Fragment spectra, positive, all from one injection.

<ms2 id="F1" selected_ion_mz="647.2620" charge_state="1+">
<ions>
  <pt mz="335.1248" intensity="100" label="C19H20NaO4+"/>
  <pt mz="335.0301" intensity="1"/>
</ions>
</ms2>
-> Ion formula probably C38H40NaO8+. RT = 860 s Energy setting: 32.

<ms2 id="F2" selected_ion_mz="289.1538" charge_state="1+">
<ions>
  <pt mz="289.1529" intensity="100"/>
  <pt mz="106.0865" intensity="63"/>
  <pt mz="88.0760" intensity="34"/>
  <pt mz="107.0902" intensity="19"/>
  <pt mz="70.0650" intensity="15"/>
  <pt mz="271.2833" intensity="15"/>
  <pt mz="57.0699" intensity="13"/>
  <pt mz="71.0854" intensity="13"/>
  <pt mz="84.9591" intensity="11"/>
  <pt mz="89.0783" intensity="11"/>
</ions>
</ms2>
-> Fragments with one fitting formula: 106.0865 C4H12NO2+, 88.0760 C4H10NO+, 71.0854 C5H11+, 70.0650 C4H8N+, 57.0699 C4H9+. Commonly read as 70.0650 (proline immonium), though other structures fit. No formula scored well. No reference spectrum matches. The spectrum may be mixed. RT = 861 s Energy setting: 32.

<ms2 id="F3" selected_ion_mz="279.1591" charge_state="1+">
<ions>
  <pt mz="149.0235" intensity="100" label="C8H5O3+"/>
  <pt mz="57.0702" intensity="3"/>
  <pt mz="205.0863" intensity="2"/>
</ions>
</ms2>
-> Tentatively Dibutyl phthalate, CCCCOC(=O)c1ccccc1C(=O)OCCCC or a related isomer (C16H22O4, [M+H]+). RT = 862 s Energy setting: 32.
Ranked candidates for C16H22O4 [M+H]+: Dibutyl phthalate, CCCCOC(=O)c1ccccc1C(=O)OCCCC (0.48); Diisobutyl phthalate, CC(C)COC(=O)c1ccccc1C(=O)OCC(C)C (0.10); Octyl hydrogen phthalate, CCCCCCCCOC(=O)c1ccccc1C(=O)O (0.06); Butyl isobutyl phthalate, CCCCOC(=O)c1ccccc1C(=O)OCC(C)C (0.05); none of these (0.31)

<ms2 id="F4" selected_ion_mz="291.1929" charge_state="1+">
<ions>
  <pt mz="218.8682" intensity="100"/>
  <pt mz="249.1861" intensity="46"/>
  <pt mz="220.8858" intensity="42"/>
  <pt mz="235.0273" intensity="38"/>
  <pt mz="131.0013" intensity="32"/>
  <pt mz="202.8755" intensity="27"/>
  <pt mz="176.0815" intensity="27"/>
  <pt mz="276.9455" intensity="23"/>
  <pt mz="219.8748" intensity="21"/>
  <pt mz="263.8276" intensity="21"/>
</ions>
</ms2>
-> Composition C16H28NaO3+; not identified further. Another ion of the same compound would help confirm this. The spectrum may be mixed. RT = 862 s Energy setting: 32.

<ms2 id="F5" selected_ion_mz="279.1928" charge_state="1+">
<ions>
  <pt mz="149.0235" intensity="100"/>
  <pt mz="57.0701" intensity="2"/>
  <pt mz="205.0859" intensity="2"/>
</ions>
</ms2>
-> Composition C15H28NaO3+; not identified further. Another ion of the same compound would help confirm this. The spectrum may be mixed. RT = 863 s Energy setting: 32.

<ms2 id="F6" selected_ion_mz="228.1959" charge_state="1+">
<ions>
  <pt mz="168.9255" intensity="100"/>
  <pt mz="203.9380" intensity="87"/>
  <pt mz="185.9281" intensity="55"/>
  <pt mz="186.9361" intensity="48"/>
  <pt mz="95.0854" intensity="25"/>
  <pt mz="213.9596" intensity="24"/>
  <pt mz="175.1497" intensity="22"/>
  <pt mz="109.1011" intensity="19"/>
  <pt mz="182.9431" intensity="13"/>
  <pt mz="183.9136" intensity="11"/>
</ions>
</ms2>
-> Ion formula probably C13H26NO2+. This spectrum alone may not be enough to confirm it. Much of the strong signal is not assigned to this ion. The spectrum may be mixed. RT = 863 s Energy setting: 32.

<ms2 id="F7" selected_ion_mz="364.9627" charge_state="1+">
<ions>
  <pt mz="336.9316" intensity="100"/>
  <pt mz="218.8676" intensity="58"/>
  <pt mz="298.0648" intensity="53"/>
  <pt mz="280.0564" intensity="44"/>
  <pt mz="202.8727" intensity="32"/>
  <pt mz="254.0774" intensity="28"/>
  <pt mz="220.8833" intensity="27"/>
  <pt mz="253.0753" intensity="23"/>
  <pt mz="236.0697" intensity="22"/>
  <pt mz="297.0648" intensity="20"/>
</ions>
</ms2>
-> Likely inorganic or metal-containing ion. This scan alone may not settle the call. The spectrum may be mixed. RT = 864 s Energy setting: 32.

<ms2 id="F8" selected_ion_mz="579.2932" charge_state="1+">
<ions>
  <pt mz="301.1408" intensity="100" label="C16H22NaO4+"/>
  <pt mz="75.2801" intensity="1"/>
</ions>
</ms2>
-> Ion formula probably C32H44NaO8+. This scan alone may not settle the call. RT = 864 s Energy setting: 32.

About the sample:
Mass spectrometer: Thermo Q Exactive HF-X Orbitrap
Study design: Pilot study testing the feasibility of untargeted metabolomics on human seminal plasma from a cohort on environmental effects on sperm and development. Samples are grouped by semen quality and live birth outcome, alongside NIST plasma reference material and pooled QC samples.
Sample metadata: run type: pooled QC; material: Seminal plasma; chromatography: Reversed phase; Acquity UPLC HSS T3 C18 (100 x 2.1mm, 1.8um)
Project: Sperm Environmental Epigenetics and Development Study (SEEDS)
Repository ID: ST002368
